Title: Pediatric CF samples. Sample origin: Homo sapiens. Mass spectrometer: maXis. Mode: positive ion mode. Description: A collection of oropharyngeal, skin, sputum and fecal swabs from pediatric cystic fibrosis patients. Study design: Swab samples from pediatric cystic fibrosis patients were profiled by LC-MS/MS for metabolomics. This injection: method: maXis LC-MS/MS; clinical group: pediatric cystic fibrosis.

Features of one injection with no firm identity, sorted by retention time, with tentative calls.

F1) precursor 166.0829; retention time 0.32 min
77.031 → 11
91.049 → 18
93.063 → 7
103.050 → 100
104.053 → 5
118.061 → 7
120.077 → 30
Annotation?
Losses from the precursor: CH2O2 to 120.077. Small ions: 103.050 C3H7N2O2+.

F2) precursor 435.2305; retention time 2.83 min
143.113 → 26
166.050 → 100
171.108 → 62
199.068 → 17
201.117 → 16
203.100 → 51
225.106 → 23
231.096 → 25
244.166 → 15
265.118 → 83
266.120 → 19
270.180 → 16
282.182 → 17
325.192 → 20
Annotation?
Best ion formula, uncertain: C23H35N2O4S+.
Peaks:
  166.050 C8H8NO3+
  225.106 C11H17N2OS+
  265.118 C13H17N2O4+
  282.182 C16H26O4+•
  325.192 C17H29N2O2S+
Possible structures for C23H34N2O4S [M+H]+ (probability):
  36% DAUDA, CN(C)c1cccc2c(S(=O)(=O)NCCCCCCCCCCC(=O)O)cccc12
  64% something else

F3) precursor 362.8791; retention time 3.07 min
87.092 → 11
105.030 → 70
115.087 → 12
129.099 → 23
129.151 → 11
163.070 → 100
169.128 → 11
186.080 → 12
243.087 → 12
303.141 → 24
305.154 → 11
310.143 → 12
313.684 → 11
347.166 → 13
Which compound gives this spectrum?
Small ions: 115.087 C5H11N2O+, 87.092 C4H11N2+.
